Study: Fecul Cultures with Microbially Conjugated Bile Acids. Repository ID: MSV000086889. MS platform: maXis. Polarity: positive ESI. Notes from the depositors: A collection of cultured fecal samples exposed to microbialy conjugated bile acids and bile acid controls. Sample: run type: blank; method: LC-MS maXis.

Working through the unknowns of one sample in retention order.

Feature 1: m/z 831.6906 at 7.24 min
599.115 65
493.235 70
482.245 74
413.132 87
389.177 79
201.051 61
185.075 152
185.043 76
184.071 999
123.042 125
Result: Ion formula probably C47H96N2O7P+.
Assigned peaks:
184.071 C5H15NO4P+
123.042 C7H7O2+

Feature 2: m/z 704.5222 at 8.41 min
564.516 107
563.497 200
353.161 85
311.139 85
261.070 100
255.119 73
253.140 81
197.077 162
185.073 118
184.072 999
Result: Ion formula probably C38H75NO8P+. Class: Glycerophospholipids.
Assigned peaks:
563.497 C36H67O4+
261.070 C7H18O8P+
255.119 C13H19O5+
253.140 C14H21O4+
184.072 C5H15NO4P+

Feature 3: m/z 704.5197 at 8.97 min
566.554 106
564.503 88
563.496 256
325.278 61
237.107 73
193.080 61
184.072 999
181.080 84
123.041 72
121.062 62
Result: Ion formula probably C38H75NO8P+. Class: Glycerophospholipids.
Assigned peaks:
564.503 C32H71NO4P+
563.496 C36H67O4+

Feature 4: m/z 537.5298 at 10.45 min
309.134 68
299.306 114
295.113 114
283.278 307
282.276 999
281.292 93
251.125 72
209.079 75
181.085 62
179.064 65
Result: Likely formula C34H68N2O2 ([M+H]+, ion C34H69N2O2+). This scan alone may not settle the call.
Assigned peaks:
299.306 C18H39N2O+
282.276 C18H36NO+
281.292 C18H37N2+
Structure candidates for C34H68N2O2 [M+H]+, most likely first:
N-[2-(hexadecanoylamino)ethyl]hexadecanamide, CCCCCCCCCCCCCCCC(=O)NCCNC(=O)CCCCCCCCCCCCCCC: 25%
2-hexyl-N-[2-(2-hexyldecanoylamino)ethyl]decanamide, CCCCCCCCC(CCCCCC)C(=O)NCCNC(=O)C(CCCCCC)CCCCCCCC: 3%
other: 72%

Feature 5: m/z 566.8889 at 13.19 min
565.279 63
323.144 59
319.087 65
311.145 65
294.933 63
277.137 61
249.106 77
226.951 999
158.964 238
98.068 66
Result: Reads as inorganic or metal-containing ion. This scan alone may not settle the call.

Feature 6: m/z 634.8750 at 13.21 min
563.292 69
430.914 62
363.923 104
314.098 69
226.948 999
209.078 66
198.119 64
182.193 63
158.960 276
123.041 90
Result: Reads as inorganic or metal-containing ion. This scan alone may not settle the call.

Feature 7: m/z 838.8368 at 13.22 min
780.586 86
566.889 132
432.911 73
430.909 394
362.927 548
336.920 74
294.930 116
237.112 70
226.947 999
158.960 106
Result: Probably not a sample metabolite as such: salt cluster ion, C12H12O24Na13+.

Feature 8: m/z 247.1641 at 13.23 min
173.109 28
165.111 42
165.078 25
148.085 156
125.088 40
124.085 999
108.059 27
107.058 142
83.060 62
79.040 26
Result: Ion formula probably C12H19N6+.
Assigned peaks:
165.111 C8H13N4+ (C4H6N2 lost)
148.085 C8H10N3+ (C4H9N3 lost)
124.085 C6H10N3+
107.058 C6H7N2+
83.060 C4H7N2+

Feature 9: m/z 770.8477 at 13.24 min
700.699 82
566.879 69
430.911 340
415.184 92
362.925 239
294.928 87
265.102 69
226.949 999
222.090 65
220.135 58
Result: Probably not a sample metabolite as such: salt cluster ion, C11H7O18F6Na10+.
